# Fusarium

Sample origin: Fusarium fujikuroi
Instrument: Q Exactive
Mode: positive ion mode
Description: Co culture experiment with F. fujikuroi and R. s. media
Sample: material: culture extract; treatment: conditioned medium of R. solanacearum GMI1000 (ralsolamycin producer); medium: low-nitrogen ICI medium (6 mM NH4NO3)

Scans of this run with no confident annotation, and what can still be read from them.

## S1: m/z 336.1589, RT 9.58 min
intense, above 20% of base peak: 105.071 [C8H9+]	205.050	209.133 [C16H17+]	251.055	263.143 [C19H19O+ (C2H3NO2 lost)]	306.149 [C20H20NO2+ (CH2O lost)]	318.149 [C21H20NO2+ (H2O lost)]	334.144	336.159 [C21H22NO3+ (precursor)] | moderate, 5-20%: 69.071 [C5H9+]	115.076 [C6H11O2+]	290.154 [C20H20NO+ (CH2O2 lost)]	307.153	308.164 [C20H22NO2+ (CO lost)]
Identity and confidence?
Tentative composition C21H22NO3+. A better scan would help confirm this. Estimated probability 0.77.

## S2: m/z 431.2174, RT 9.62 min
intense, above 20% of base peak: 76.040 [C2H6NO2+]	185.133 [C14H17+]	211.112 [C15H15O+]	213.128 [C15H17O+]	239.107 [C16H15O2+]	265.123 [C18H17O2+]	306.149 [C20H20NO2+]	318.149 [C21H20NO2+]	321.258	334.144 [C21H20NO3+ (C2H11NO3 lost)]	336.160 [C21H22NO3+ (C2H9NO3 lost)]	339.268	364.155 [C22H22NO4+ (CH9NO2 lost)]	414.300
Annotation?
Tentative composition C23H31N2O6+. This ion alone may not settle the call. Estimated probability 0.88.

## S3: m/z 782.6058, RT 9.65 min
intense, above 20% of base peak: 57.035 [C3H5O+]	57.071 [C4H9+]	71.087 [C5H11+]	85.102 [C6H13+]	135.081 [C9H11O+]	436.172 | moderate, 5-20%: 81.071 [C6H9+]	95.086 [C7H11+]	99.118 [C7H15+]	227.083 [C11H16O3P+]	353.065	358.309	369.059	389.305 [C25H41O3+]
Which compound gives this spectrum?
Tentative composition C45H85NO7P+. Class: Glycerophospholipids. Estimated probability 0.78.

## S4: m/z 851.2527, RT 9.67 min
intense, above 20% of base peak: 391.042 [C19H12NaO8+]	436.173	437.176	483.199 | moderate, 5-20%: 135.081 [C9H11O+]	209.117 [C12H17O3+]	392.045	438.185 [C29H26O4+•]	484.203 | faint, below 5%: 173.097	439.187
Best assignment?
Tentative composition C44H44NaO16+. Estimated probability 0.63.

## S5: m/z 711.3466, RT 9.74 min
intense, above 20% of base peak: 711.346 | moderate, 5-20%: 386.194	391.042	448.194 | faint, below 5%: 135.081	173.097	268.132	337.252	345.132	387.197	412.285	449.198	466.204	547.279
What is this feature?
Small ions: 135.081 C9H11O+. Tentative formulas, best first: C36H52N2NaO11+ 0.09. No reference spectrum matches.

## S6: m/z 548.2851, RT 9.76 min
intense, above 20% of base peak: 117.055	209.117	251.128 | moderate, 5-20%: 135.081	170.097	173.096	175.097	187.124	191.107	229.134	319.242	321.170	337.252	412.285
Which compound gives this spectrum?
Small ions: 170.097 C12H12N+, 135.081 C9H11O+, 117.055 C5H9O3+. Formula: undetermined. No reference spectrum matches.

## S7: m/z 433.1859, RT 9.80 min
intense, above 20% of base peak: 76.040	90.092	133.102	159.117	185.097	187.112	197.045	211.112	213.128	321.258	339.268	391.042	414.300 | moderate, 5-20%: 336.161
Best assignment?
Tentative composition C23H29O8+.

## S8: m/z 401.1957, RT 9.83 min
intense, above 20% of base peak: 135.081 [C9H11O+]	173.096 [C12H13O+]	209.117 [C12H17O3+] | moderate, 5-20%: 136.084	174.100	210.121	211.112 [C15H15O+]	213.127 [C15H17O+]	225.128 [C16H17O+]	239.107 [C16H15O2+]	253.122 [C17H17O2+]	281.117 [C18H17O3+]	339.086 | faint, below 5%: 285.040
Annotation?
[M+H]+ of C23H28O6; a weak lead is CC(=O)OCC(O)COc1ccc(C(C)(C)c2ccc(OCC3CO3)cc2)cc1 or something close to it. Class: Benzene and substituted derivatives. Estimated probability 0.50.
